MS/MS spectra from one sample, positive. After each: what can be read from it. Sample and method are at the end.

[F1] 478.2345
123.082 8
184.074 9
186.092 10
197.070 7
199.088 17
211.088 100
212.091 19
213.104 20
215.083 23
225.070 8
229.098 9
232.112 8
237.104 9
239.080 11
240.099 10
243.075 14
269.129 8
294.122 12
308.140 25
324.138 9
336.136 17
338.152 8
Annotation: Tentative composition C27H32N3O5+. Estimated probability 0.58. It comes off at 4.7 min.
Annotated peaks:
336.136 C19H18N3O3+ loss of C8H14O2
308.140 C18H18N3O2+ loss of C9H14O3
294.122 C14H18N2O5+•
269.129 C16H17N2O2+
240.099 C10H14N3O4+
239.080 C11H13NO5+•
232.112 C17H14N+
229.098 C13H13N2O2+
215.083 C12H11N2O2+
213.104 C13H13N2O+
211.088 C13H11N2O+
199.088 C12H11N2O+
186.092 C12H12NO+

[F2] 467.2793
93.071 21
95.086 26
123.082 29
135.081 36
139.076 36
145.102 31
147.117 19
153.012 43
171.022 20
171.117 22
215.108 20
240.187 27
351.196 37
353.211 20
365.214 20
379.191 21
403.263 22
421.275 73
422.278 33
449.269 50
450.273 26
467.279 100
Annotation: Tentative composition C29H39O5+. Estimated probability 0.80. It comes off at 4.7 min.
Annotated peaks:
467.279 C29H39O5+ (precursor)
449.269 C29H37O4+ loss of H2O
421.275 C28H37O3+ loss of CH2O2
403.263 C28H35O2+ loss of CH2O2 + H2O
379.191 C24H27O4+ loss of C5H12O
365.214 C24H29O3+ loss of C5H10O2
353.211 C23H29O3+ loss of C6H10O2
351.196 C23H27O3+ loss of C6H12O2
240.187 C18H24+•
215.108 C14H15O2+
171.117 C13H15+
147.117 C11H15+
145.102 C11H13+
139.076 C8H11O2+
135.081 C9H11O+
95.086 C7H11+
93.071 C7H9+

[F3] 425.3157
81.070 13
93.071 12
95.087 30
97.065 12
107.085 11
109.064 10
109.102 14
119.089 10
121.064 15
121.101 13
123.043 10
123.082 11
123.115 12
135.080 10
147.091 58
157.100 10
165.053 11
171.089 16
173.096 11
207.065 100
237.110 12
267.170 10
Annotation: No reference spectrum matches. Formula: undetermined. Small ions: 109.102 C8H13+, 107.085 C8H11+, 97.065 C6H9O+, 81.070 C6H9+. It comes off at 4.7 min.

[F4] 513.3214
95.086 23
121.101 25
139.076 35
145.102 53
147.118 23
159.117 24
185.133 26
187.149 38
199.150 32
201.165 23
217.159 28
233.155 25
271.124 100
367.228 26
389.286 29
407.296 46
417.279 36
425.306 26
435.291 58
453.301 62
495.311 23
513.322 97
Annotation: Tentative composition C31H45O6+. Estimated probability 0.70. It comes off at 4.7 min.
Annotated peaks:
513.322 C31H45O6+ (precursor)
495.311 C31H43O5+ loss of H2O
453.301 C29H41O4+ loss of C2H4O2
435.291 C29H39O3+ loss of C2H6O3
425.306 C28H41O3+ loss of C3H4O3
417.279 C29H37O2+ loss of C2H8O4
407.296 C28H39O2+ loss of C3H6O4
389.286 C28H37O+ loss of C3H8O5
367.228 C24H31O3+ loss of C7H14O3
233.155 C15H21O2+
217.159 C15H21O+
201.165 C15H21+
199.150 C15H19+
187.149 C14H19+
185.133 C14H17+
159.117 C12H15+
147.118 C11H15+
145.102 C11H13+
139.076 C8H11O2+
121.101 C9H13+
95.086 C7H11+

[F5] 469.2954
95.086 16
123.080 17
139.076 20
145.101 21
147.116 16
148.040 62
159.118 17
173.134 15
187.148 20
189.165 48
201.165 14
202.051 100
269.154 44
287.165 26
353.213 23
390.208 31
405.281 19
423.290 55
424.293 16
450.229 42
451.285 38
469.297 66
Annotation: Composition C29H41O5+; not identified further. Estimated probability 0.92. It comes off at 4.7 min.
Annotated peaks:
469.297 C29H41O5+ (precursor)
451.285 C29H39O4+ loss of H2O
423.290 C28H39O3+ loss of CH2O2
405.281 C28H37O2+ loss of CH2O2 + H2O
353.213 C23H29O3+ loss of C6H12O2
287.165 C18H23O3+ loss of C11H18O2
269.154 C18H21O2+
201.165 C15H21+
189.165 C14H21+
187.148 C14H19+
173.134 C13H17+
159.118 C12H15+
145.101 C11H13+
139.076 C8H11O2+
95.086 C7H11+

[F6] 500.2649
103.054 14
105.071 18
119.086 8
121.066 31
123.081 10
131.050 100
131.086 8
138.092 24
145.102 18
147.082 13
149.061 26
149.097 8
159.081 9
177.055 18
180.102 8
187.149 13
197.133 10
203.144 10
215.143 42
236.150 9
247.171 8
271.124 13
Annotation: Tentative composition C28H38NO7+. Estimated probability 0.56. It comes off at 4.8 min.
Annotated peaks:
247.171 C16H23O2+
236.150 C10H22NO5+
215.143 C15H19O+
203.144 C14H19O+
197.133 C15H17+
187.149 C14H19+
180.102 C10H14NO2+
177.055 C10H9O3+
159.081 C11H11O+
149.097 C10H13O+
147.082 C10H11O+
145.102 C11H13+
131.086 C10H11+
131.050 C9H7O+
121.066 C8H9O+
119.086 C9H11+
105.071 C8H9+
103.054 C8H7+

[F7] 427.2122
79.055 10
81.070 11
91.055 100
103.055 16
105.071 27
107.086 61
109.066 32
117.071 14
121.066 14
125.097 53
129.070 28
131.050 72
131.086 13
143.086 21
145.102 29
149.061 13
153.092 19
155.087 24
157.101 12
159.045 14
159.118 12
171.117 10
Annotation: Ion C25H31O6+, likely [M+H]+ of C25H30O6; structure open. Estimated probability 0.82. It comes off at 4.8 min.
Annotated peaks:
171.117 C13H15+
159.118 C12H15+
159.045 C10H7O2+
155.087 C12H11+
153.092 C9H13O2+
149.061 C9H9O2+
145.102 C11H13+
143.086 C11H11+
131.086 C10H11+
131.050 C9H7O+
129.070 C10H9+
125.097 C8H13O+
117.071 C9H9+
109.066 C7H9O+
107.086 C8H11+
105.071 C8H9+
103.055 C8H7+
91.055 C7H7+
81.070 C6H9+
79.055 C6H7+

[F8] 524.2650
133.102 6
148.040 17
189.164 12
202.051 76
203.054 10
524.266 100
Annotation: [M+H]+ of C30H37NO7; a weak lead is Pyripyropene R, CCC(=O)OC1CCC2(C)C3Cc4c(cc(-c5cccnc5)oc4=O)OC3(C)CCC2C1(C)COC(C)=O or something close to it. Class: Steroids and steroid derivatives. Estimated probability 0.51. It comes off at 4.8 min.
Annotated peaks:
524.266 C30H38NO7+ (precursor)
202.051 C11H8NO3+
189.164 C14H21+
148.040 C8H6NO2+
133.102 C10H13+
Possible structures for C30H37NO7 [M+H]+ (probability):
0.24 Pyripyropene R, CCC(=O)OC1CCC2(C)C3Cc4c(cc(-c5cccnc5)oc4=O)OC3(C)CCC2C1(C)COC(C)=O
0.10 Pyripyropene P, CCC(=O)OCC1(C)C(OC(C)=O)CCC2(C)C3Cc4c(cc(-c5cccnc5)oc4=O)OC3(C)CCC12
0.66 not listed

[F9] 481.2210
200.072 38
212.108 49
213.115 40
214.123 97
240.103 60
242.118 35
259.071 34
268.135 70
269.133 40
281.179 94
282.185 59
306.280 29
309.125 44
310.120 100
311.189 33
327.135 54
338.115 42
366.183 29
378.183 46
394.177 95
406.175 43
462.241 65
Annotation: Tentative composition C28H33O7+. This scan alone may not settle the call. Much of the strong signal is not assigned to this ion. It comes off at 4.8 min.

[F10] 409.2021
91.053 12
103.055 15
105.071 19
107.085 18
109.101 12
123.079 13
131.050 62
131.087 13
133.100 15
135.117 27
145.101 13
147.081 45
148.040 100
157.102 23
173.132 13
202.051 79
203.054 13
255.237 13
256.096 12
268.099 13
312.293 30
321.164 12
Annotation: Tentative composition C25H29O5+. It comes off at 4.8 min.

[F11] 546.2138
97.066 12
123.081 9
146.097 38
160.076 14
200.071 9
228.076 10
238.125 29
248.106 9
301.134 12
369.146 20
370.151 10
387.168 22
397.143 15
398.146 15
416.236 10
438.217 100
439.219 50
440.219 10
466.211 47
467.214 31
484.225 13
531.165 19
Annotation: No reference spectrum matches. Formula: undetermined. Small ions: 146.097 C10H12N+, 97.066 C6H9O+. It comes off at 4.8 min.

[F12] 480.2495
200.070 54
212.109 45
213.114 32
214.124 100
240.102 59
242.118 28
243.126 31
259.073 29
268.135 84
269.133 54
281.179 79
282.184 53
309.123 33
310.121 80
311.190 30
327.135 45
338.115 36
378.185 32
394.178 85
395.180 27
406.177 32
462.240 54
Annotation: [M+H]+ of C27H33N3O5; a weak lead is Fumitremorgin B, COc1ccc2c3c(n(CC=C(C)C)c2c1)C(C=C(C)C)N1C(=O)C2CCCN2C(=O)C1(O)C3O or something close to it. Class: Indoles and derivatives. Estimated probability 0.51. It comes off at 4.9 min.
Annotated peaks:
462.240 C27H32N3O4+ loss of H2O
406.177 C23H24N3O4+ loss of C4H10O
394.178 C22H24N3O4+ loss of C5H10O
378.185 C24H26O4+•
338.115 C18H16N3O4+ loss of C9H18O
327.135 C18H19N2O4+ loss of C9H15NO
311.190 C20H25NO2+•
309.123 C18H17N2O3+ loss of C9H17NO2
282.184 C16H26O4+•
281.179 C19H23NO+•
269.133 C21H17+
268.135 C17H18NO2+
259.073 C13H11N2O4+
243.126 C15H17NO2+•
242.118 C15H16NO2+
240.102 C15H14NO2+
214.124 C14H16NO+
200.070 C12H10NO2+
Possible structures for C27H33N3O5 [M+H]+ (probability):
0.39 Fumitremorgin B, COc1ccc2c3c(n(CC=C(C)C)c2c1)C(C=C(C)C)N1C(=O)C2CCCN2C(=O)C1(O)C3O
0.06 COc1ccc2c3c(n(C(C)=C(C)C)c2c1)C(C=C(C)C)N1C(=O)C2CCCN2C(=O)C1(O)C3O
0.55 not listed

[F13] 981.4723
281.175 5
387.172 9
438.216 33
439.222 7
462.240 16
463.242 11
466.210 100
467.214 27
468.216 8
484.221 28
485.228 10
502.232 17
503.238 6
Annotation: Ion C54H66N6NaO10+, likely [2M+Na]+ of C27H33N3O5; structure open. This ion alone may not settle the call. Estimated probability 0.84. It comes off at 4.9 min.

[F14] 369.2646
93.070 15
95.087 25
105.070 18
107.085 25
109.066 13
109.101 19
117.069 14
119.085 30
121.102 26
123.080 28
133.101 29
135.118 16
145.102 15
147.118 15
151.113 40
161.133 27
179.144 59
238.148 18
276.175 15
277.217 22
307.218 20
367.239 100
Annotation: Composition C21H37O5+; not identified further. Class: Prenol lipids. Estimated probability 0.97. It comes off at 4.9 min.
Annotated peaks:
277.217 C18H29O2+ loss of C3H8O3
179.144 C12H19O+ loss of C9H18O4
161.133 C12H17+
151.113 C10H15O+
147.118 C11H15+
145.102 C11H13+
135.118 C10H15+
121.102 C9H13+
119.085 C9H11+
109.101 C8H13+
109.066 C7H9O+
107.085 C8H11+
105.070 C8H9+
93.070 C7H9+
Possible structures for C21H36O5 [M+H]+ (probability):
0.26 Beta-Cortol, CC12CCC(O)CC1CCC1C2C(O)CC2(C)C1CCC2(O)C(O)CO
0.06 CC12CCC(O)CC1C(O)CC1C2CCC2(C)C1CCC2(O)C(O)CO
0.68 not listed

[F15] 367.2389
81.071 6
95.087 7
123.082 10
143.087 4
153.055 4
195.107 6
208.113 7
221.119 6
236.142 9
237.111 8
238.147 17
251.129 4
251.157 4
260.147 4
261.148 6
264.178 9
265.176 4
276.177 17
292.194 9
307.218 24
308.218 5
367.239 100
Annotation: [M+H]+ of C23H30N2O2; best candidate, uncertain: Fumigaclavine C, C=CC(C)(C)c1[nH]c2cccc3c2c1CC1C3C(OC(C)=O)C(C)CN1C. It comes off at 5.0 min.

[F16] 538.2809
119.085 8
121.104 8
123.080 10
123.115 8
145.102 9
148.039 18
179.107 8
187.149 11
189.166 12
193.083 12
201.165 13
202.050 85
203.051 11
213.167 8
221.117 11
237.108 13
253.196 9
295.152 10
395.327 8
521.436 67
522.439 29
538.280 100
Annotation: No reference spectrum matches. Formula: undetermined. Small ions: 145.102 C11H13+. It comes off at 5.0 min.

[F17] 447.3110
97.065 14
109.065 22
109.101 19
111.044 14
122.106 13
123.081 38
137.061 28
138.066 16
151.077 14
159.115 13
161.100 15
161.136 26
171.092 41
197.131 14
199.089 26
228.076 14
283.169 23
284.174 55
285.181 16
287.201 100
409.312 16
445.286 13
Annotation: Tentative composition C27H43O5+. Much of the strong signal is not assigned to this ion. It comes off at 5.1 min.

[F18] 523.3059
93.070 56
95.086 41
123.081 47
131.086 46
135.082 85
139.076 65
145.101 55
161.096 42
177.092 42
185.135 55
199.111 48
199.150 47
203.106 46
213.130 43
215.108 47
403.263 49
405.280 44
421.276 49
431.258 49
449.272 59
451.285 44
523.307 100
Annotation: Composition C32H43O6+; not identified further. Estimated probability 0.98. It comes off at 5.1 min.
Annotated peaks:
523.307 C32H43O6+ (precursor)
451.285 C29H39O4+ loss of C3H4O2
449.272 C29H37O4+ loss of C3H6O2
431.258 C29H35O3+ loss of C3H8O3
421.276 C28H37O3+ loss of C4H6O3
405.280 C28H37O2+ loss of C4H6O4
403.263 C28H35O2+ loss of C4H8O4
215.108 C14H15O2+
177.092 C11H13O2+
145.101 C11H13+
139.076 C8H11O2+
131.086 C10H11+
95.086 C7H11+
93.070 C7H9+

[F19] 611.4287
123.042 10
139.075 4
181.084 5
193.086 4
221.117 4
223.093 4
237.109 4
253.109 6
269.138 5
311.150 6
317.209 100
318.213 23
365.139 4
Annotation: A weak lead: FA 18:3;O, C18H30O3, [2M+Na]+. This ion alone may not settle the call. Estimated probability 0.65. It comes off at 5.2 min.
Annotated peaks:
317.209 C18H30NaO3+
311.150 C16H23O6+
269.138 C12H22NaO5+
253.109 C13H17O5+
237.109 C11H18NaO4+
221.117 C11H18NaO3+
193.086 C11H13O3+
181.084 C8H14NaO3+
123.042 C5H8NaO2+

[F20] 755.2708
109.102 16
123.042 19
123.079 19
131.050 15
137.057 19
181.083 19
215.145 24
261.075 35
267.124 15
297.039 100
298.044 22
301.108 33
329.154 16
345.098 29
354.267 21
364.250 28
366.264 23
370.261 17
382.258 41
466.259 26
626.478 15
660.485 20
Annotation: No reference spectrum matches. Tentative formulas, best first: C28H48N2NaO20+, score 0.53. The first would be C28H48N2O20 as [M+Na]+. Assuming C28H48N2NaO20+: peaks explained: 370.261 C20H36NO5+, 364.250 C21H34NO4+, 345.098 C18H17O7+, 301.108 C17H17O5+, 267.124 C14H19O5+, 215.145 C15H19O+, 137.057 C3H9N2O4+, 131.050 C9H7O+, 123.042 C5H8NaO2+, 109.102 C8H13+. It comes off at 5.3 min.

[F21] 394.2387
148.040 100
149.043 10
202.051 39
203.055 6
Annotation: Tentative composition C25H32NO3+. Estimated probability 0.75. It comes off at 5.3 min.
Annotated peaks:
202.051 C11H8NO3+ loss of C14H24
148.040 C8H6NO2+

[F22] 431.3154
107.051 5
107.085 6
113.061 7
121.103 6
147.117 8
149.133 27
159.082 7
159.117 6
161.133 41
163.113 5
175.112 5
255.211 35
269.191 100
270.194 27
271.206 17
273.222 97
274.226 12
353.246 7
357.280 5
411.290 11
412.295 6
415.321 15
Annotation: Ion C27H43O4+, likely [M+H]+ of C27H42O4; structure open. Estimated probability 0.76. It comes off at 5.3 min.
Annotated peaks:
357.280 C24H37O2+ loss of C3H6O2
273.222 C19H29O+ loss of C8H14O3
271.206 C19H27O+ loss of C8H16O3
269.191 C19H25O+ loss of C8H18O3
255.211 C19H27+ loss of C8H16O4
175.112 C12H15O+
163.113 C11H15O+
161.133 C12H17+
159.117 C12H15+
159.082 C11H11O+
149.133 C11H17+
147.117 C11H15+
113.061 C6H9O2+
107.085 C8H11+

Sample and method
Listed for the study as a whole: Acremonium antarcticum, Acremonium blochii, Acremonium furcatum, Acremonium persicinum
MS platform: impact HD
Preparation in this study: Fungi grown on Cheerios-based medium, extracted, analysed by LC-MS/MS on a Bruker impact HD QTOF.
Medium: Cheerios-based medium
Method: LC-MS/MS, Bruker impact HD
Data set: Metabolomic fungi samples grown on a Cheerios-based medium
